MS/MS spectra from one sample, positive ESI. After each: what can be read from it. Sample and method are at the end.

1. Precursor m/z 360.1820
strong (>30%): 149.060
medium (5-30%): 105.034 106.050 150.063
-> Ion formula probably C20H26NO5+. Estimated probability 0.53. Retention time: 228 s.
Peaks: 149.060: C9H9O2+; 106.050: C3H8NO3+; 105.034: C7H5O+

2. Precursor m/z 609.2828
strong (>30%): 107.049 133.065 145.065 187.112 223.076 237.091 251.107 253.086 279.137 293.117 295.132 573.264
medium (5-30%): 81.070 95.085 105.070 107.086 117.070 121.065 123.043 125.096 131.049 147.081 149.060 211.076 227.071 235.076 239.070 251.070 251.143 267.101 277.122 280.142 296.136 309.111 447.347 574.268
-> Likely formula C38H40O7 ([M+H]+, ion C38H41O7+). Estimated probability 0.79. Retention time: 234 s.
Peaks: 573.264: C38H37O5+ (loss of 2 H2O); 309.111: C19H17O4+; 295.132: C19H19O3+; 293.117: C19H17O3+; 279.137: C19H19O2+; 277.122: C19H17O2+; 267.101: C17H15O3+; 253.086: C16H13O3+; 251.143: C18H19O+; 251.107: C17H15O2+; 251.070: C16H11O3+; 239.070: C15H11O3+; 237.091: C16H13O2+; 235.076: C16H11O2+; 227.071: C14H11O3+; 223.076: C15H11O2+; 211.076: C14H11O2+; 187.112: C13H15O+; 149.060: C9H9O2+; 147.081: C10H11O+; 145.065: C10H9O+; 133.065: C9H9O+; 131.049: C9H7O+; 123.043: C7H7O2+; 121.065: C8H9O+; 117.070: C9H9+; 107.086: C8H11+; 107.049: C7H7O+; 105.070: C8H9+; 95.085: C7H11+; 81.070: C6H9+

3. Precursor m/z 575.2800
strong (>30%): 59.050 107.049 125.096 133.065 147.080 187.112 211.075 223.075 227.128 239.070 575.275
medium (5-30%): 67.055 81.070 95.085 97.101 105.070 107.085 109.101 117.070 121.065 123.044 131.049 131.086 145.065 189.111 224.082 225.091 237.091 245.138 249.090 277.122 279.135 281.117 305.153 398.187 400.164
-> Likely formula C38H38O5 ([M+H]+, ion C38H39O5+). This scan alone may not settle the call. Estimated probability 0.78. Retention time: 235 s.
Peaks: 575.275: C38H39O5+ precursor; 305.153: C21H21O2+; 281.117: C18H17O3+; 277.122: C19H17O2+; 249.090: C17H13O2+; 245.138: C12H21O5+; 239.070: C15H11O3+; 237.091: C16H13O2+; 227.128: C12H19O4+; 225.091: C15H13O2+; 223.075: C15H11O2+; 211.075: C14H11O2+; 189.111: C9H17O4+; 187.112: C13H15O+; 147.080: C10H11O+; 145.065: C10H9O+; 133.065: C9H9O+; 131.086: C10H11+; 131.049: C9H7O+; 123.044: C7H7O2+; 121.065: C8H9O+; 117.070: C9H9+; 109.101: C8H13+; 107.085: C8H11+; 107.049: C7H7O+; 105.070: C8H9+; 97.101: C7H13+; 95.085: C7H11+; 81.070: C6H9+; 67.055: C5H7+; 59.050: C3H7O+

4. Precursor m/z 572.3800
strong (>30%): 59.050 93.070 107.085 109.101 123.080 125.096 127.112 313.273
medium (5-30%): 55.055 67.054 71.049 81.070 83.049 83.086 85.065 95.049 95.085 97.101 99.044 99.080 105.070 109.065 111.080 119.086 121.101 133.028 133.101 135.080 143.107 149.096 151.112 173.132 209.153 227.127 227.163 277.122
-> Ion formula probably C30H54NO9+. This scan alone may not settle the call. Estimated probability 0.65. Retention time: 237 s.
Peaks: 313.273: C19H37O3+; 277.122: C19H17O2+; 227.163: C13H23O3+; 227.127: C12H19O4+; 209.153: C13H21O2+; 173.132: C13H17+; 151.112: C10H15O+; 149.096: C10H13O+; 143.107: C8H15O2+; 135.080: C9H11O+; 133.101: C10H13+; 133.028: C8H5O2+; 127.112: C8H15O+; 119.086: C9H11+; 111.080: C7H11O+; 109.101: C8H13+; 109.065: C7H9O+; 107.085: C8H11+; 105.070: C8H9+; 99.080: C6H11O+; 99.044: C5H7O2+; 97.101: C7H13+; 95.085: C7H11+; 95.049: C6H7O+; 93.070: C7H9+; 85.065: C5H9O+; 83.086: C6H11+; 83.049: C5H7O+; 81.070: C6H9+; 71.049: C4H7O+; 67.054: C5H7+; 59.050: C3H7O+; 55.055: C4H7+

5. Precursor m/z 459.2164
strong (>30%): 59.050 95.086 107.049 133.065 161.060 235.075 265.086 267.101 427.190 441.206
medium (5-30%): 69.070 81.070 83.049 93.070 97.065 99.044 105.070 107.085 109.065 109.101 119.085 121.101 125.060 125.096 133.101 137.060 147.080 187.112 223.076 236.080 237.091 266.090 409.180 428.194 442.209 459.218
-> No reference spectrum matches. Tentative formulas, best first: C29H31O5+ 0.84; C27H32NaO5+ 0.10. Assuming C29H31O5+: assigned ions: 441.206 C29H29O4+, 427.190 C28H27O4+, 409.180 C28H25O3+, 267.101 C17H15O3+, 265.086 C17H13O3+, 237.091 C16H13O2+, 235.075 C16H11O2+, 223.076 C15H11O2+, 187.112 C13H15O+, 161.060 C10H9O2+, 147.080 C10H11O+, 137.060 C8H9O2+, 133.101 C10H13+, 133.065 C9H9O+, 125.060 C7H9O2+, 119.085 C9H11+, 109.101 C8H13+, 109.065 C7H9O+, 107.085 C8H11+, 107.049 C7H7O+, 105.070 C8H9+, 99.044 C5H7O2+, 97.065 C6H9O+, 95.086 C7H11+, 93.070 C7H9+, 83.049 C5H7O+, 81.070 C6H9+, 69.070 C5H9+, 59.050 C3H7O+. Neutral losses: H2O to 441.206, CH4O to 427.190. Retention time: 238 s.

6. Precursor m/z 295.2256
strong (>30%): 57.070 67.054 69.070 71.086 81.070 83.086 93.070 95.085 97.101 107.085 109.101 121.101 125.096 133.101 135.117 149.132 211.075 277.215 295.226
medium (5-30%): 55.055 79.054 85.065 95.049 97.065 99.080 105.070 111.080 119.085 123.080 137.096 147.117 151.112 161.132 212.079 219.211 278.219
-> Likely formula C18H30O3 ([M+H]+, ion C18H31O3+). Estimated probability 0.92. Retention time: 238 s.
Peaks: 295.226: C18H31O3+ precursor; 277.215: C18H29O2+ (loss of H2O); 219.211: C16H27+ (loss of C2H4O3); 161.132: C12H17+; 151.112: C10H15O+; 149.132: C11H17+; 147.117: C11H15+; 137.096: C9H13O+; 135.117: C10H15+; 133.101: C10H13+; 119.085: C9H11+; 111.080: C7H11O+; 109.101: C8H13+; 107.085: C8H11+; 105.070: C8H9+; 99.080: C6H11O+; 97.101: C7H13+; 97.065: C6H9O+; 95.085: C7H11+; 95.049: C6H7O+; 93.070: C7H9+; 85.065: C5H9O+; 83.086: C6H11+; 81.070: C6H9+; 79.054: C6H7+; 71.086: C5H11+; 69.070: C5H9+; 67.054: C5H7+; 57.070: C4H9+; 55.055: C4H7+

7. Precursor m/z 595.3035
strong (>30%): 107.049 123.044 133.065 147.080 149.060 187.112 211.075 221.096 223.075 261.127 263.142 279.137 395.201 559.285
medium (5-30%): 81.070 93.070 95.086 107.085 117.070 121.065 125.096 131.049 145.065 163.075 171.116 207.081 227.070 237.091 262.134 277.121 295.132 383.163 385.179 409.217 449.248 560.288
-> Likely formula C38H42O6 ([M+H]+, ion C38H43O6+). Estimated probability 0.76. Retention time: 242 s.
Peaks: 559.285: C38H39O4+ (loss of 2 H2O); 449.248: C32H33O2+; 409.217: C29H29O2+; 395.201: C28H27O2+; 385.179: C26H25O3+; 383.163: C26H23O3+; 295.132: C19H19O3+; 279.137: C19H19O2+; 277.121: C19H17O2+; 263.142: C19H19O+; 261.127: C19H17O+; 237.091: C16H13O2+; 227.070: C14H11O3+; 223.075: C15H11O2+; 221.096: C16H13O+; 211.075: C14H11O2+; 207.081: C15H11O+; 187.112: C13H15O+; 171.116: C13H15+; 163.075: C10H11O2+; 149.060: C9H9O2+; 147.080: C10H11O+; 145.065: C10H9O+; 133.065: C9H9O+; 131.049: C9H7O+; 123.044: C7H7O2+; 121.065: C8H9O+; 117.070: C9H9+; 107.085: C8H11+; 107.049: C7H7O+; 95.086: C7H11+; 93.070: C7H9+; 81.070: C6H9+

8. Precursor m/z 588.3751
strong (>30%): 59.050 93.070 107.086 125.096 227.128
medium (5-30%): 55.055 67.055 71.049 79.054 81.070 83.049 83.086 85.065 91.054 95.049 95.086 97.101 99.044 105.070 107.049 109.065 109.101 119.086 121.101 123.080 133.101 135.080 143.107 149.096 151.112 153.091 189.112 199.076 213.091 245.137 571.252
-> Likely formula C30H50O10 ([M+NH4]+, ion C30H54NO10+). This scan alone may not settle the call. Estimated probability 0.81. Retention time: 243 s.
Peaks: 245.137: C12H21O5+; 227.128: C12H19O4+; 213.091: C14H13O2+; 199.076: C13H11O2+; 189.112: C9H17O4+; 153.091: C9H13O2+; 151.112: C10H15O+; 149.096: C10H13O+; 143.107: C8H15O2+; 135.080: C9H11O+; 133.101: C10H13+; 119.086: C9H11+; 109.101: C8H13+; 109.065: C7H9O+; 107.086: C8H11+; 107.049: C7H7O+; 105.070: C8H9+; 99.044: C5H7O2+; 97.101: C7H13+; 95.086: C7H11+; 95.049: C6H7O+; 93.070: C7H9+; 91.054: C7H7+; 85.065: C5H9O+; 83.086: C6H11+; 83.049: C5H7O+; 81.070: C6H9+; 79.054: C6H7+; 71.049: C4H7O+; 67.055: C5H7+; 59.050: C3H7O+; 55.055: C4H7+

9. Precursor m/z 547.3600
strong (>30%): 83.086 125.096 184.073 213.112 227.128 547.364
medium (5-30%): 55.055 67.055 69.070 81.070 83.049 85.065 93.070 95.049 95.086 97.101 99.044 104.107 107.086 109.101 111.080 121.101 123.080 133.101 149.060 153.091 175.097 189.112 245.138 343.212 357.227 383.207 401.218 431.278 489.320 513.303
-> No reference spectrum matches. No formula scored well. Fragments with one fitting formula: 133.101 C10H13+, 109.101 C8H13+, 107.086 C8H11+, 104.107 C5H14NO+, 97.101 C7H13+, 95.086 C7H11+, 93.070 C7H9+, 83.086 C6H11+, 81.070 C6H9+, 69.070 C5H9+, 67.055 C5H7+, 55.055 C4H7+. Retention time: 243 s.

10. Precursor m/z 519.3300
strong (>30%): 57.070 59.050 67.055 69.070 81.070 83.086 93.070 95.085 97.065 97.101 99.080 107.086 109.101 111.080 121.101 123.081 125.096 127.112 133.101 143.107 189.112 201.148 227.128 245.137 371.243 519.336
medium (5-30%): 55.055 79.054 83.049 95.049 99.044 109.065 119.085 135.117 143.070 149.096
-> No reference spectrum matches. Tentative formulas, best first: C30H47O7+ 0.46. Fragments with one fitting formula: 135.117 C10H15+, 133.101 C10H13+, 119.085 C9H11+, 109.101 C8H13+, 107.086 C8H11+, 97.101 C7H13+, 95.085 C7H11+, 93.070 C7H9+, 83.086 C6H11+, 81.070 C6H9+, 79.054 C6H7+, 69.070 C5H9+, 67.055 C5H7+, 59.050 C3H7O+, 57.070 C4H9+, 55.055 C4H7+. Retention time: 245 s.

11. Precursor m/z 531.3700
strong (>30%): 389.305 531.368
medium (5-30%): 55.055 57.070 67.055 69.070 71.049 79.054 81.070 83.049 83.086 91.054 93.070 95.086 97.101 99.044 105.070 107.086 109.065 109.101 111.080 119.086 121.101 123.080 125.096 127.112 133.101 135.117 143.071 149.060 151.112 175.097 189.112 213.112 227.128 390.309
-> Ion formula probably C32H51O6+. Estimated probability 0.60. Retention time: 246 s.
Peaks: 531.368: C32H51O6+ precursor; 389.305: C25H41O3+; 227.128: C12H19O4+; 213.112: C11H17O4+; 189.112: C9H17O4+; 175.097: C8H15O4+; 151.112: C10H15O+; 149.060: C9H9O2+; 143.071: C7H11O3+; 135.117: C10H15+; 133.101: C10H13+; 127.112: C8H15O+; 119.086: C9H11+; 111.080: C7H11O+; 109.101: C8H13+; 109.065: C7H9O+; 107.086: C8H11+; 105.070: C8H9+; 99.044: C5H7O2+; 97.101: C7H13+; 95.086: C7H11+; 93.070: C7H9+; 91.054: C7H7+; 83.086: C6H11+; 83.049: C5H7O+; 81.070: C6H9+; 79.054: C6H7+; 71.049: C4H7O+; 69.070: C5H9+; 67.055: C5H7+; 57.070: C4H9+; 55.055: C4H7+

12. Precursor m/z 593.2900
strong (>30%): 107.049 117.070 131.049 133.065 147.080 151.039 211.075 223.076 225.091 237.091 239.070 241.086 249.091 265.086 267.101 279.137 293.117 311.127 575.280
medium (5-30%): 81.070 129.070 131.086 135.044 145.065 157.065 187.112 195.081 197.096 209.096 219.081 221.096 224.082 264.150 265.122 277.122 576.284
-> Ion formula probably C38H41O6+. Estimated probability 0.56. Retention time: 249 s.
Peaks: 575.280: C38H39O5+ (loss of H2O); 311.127: C19H19O4+; 293.117: C19H17O3+; 279.137: C19H19O2+; 277.122: C19H17O2+; 267.101: C17H15O3+; 265.122: C18H17O2+; 265.086: C17H13O3+; 249.091: C17H13O2+; 241.086: C15H13O3+; 239.070: C15H11O3+; 237.091: C16H13O2+; 225.091: C15H13O2+; 223.076: C15H11O2+; 221.096: C16H13O+; 219.081: C16H11O+; 211.075: C14H11O2+; 209.096: C15H13O+; 197.096: C14H13O+; 195.081: C14H11O+; 187.112: C13H15O+; 157.065: C11H9O+; 151.039: C8H7O3+; 147.080: C10H11O+; 145.065: C10H9O+; 135.044: C8H7O2+; 133.065: C9H9O+; 131.086: C10H11+; 131.049: C9H7O+; 129.070: C10H9+; 117.070: C9H9+; 107.049: C7H7O+; 81.070: C6H9+

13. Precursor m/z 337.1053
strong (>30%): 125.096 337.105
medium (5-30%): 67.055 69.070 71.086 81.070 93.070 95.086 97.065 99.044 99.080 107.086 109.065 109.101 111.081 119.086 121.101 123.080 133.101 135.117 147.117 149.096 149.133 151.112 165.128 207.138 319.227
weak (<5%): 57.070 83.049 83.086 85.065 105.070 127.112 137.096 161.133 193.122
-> Likely formula C18H18O5 ([M+Na]+, ion C18H18NaO5+). This scan alone may not settle the call. Estimated probability 0.84. Retention time: 250 s.
Peaks: 337.105: C18H18NaO5+ precursor; 151.112: C10H15O+; 149.096: C10H13O+; 147.117: C11H15+; 137.096: C9H13O+; 135.117: C10H15+; 133.101: C10H13+; 119.086: C9H11+; 111.081: C7H11O+; 109.101: C8H13+; 109.065: C7H9O+; 107.086: C8H11+; 105.070: C8H9+; 99.080: C6H11O+; 99.044: C5H7O2+; 97.065: C6H9O+; 95.086: C7H11+; 93.070: C7H9+; 85.065: C5H9O+; 83.086: C6H11+; 83.049: C5H7O+; 81.070: C6H9+; 71.086: C5H11+; 69.070: C5H9+; 67.055: C5H7+; 57.070: C4H9+

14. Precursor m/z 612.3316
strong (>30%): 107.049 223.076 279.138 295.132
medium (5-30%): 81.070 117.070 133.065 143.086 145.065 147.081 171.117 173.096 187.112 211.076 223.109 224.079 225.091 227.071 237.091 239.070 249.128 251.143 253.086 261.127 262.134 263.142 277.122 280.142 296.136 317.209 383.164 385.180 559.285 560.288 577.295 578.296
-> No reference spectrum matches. Tentative formulas, best first: C31H51NO9P+ 0.11. Neutral losses: H2O + NH3 to 577.295. Fragments with one fitting formula: 171.117 C13H15+, 143.086 C11H11+, 117.070 C9H9+, 81.070 C6H9+. Retention time: 251 s.

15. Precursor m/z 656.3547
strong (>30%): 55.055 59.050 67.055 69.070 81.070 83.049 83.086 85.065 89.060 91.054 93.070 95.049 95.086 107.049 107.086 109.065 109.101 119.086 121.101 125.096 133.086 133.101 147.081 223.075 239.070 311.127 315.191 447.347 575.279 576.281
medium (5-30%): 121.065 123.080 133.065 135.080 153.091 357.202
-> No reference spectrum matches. Tentative formulas, best first: C33H55NO10P+ 0.20. Fragments with one fitting formula: 133.101 C10H13+, 119.086 C9H11+, 109.101 C8H13+, 107.086 C8H11+, 95.086 C7H11+, 93.070 C7H9+, 91.054 C7H7+, 89.060 C4H9O2+, 83.086 C6H11+, 81.070 C6H9+, 69.070 C5H9+, 67.055 C5H7+, 59.050 C3H7O+, 55.055 C4H7+. Retention time: 251 s.

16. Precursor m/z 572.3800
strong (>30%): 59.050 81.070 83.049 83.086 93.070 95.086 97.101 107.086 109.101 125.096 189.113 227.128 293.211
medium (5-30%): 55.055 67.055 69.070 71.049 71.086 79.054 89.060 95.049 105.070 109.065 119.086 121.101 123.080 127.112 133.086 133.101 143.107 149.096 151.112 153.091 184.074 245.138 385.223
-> Ion formula probably C30H54NO9+. This ion alone may not settle the call. Estimated probability 0.71. Retention time: 252 s.
Peaks: 385.223: C20H33O7+; 293.211: C18H29O3+; 245.138: C12H21O5+; 227.128: C12H19O4+; 189.113: C9H17O4+; 153.091: C9H13O2+; 151.112: C10H15O+; 149.096: C10H13O+; 143.107: C8H15O2+; 133.101: C10H13+; 133.086: C6H13O3+; 127.112: C8H15O+; 119.086: C9H11+; 109.101: C8H13+; 109.065: C7H9O+; 107.086: C8H11+; 105.070: C8H9+; 97.101: C7H13+; 95.086: C7H11+; 95.049: C6H7O+; 93.070: C7H9+; 89.060: C4H9O2+; 83.086: C6H11+; 83.049: C5H7O+; 81.070: C6H9+; 79.054: C6H7+; 71.086: C5H11+; 71.049: C4H7O+; 69.070: C5H9+; 67.055: C5H7+; 59.050: C3H7O+; 55.055: C4H7+

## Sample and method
Source: Homo sapiens
Mass spectrometer: Q Exactive
Run details: extract: ethanol-water (9:1); material: oral cavity swab; time: day 8; method: C18 reverse phase, positive ESI, Q Exactive
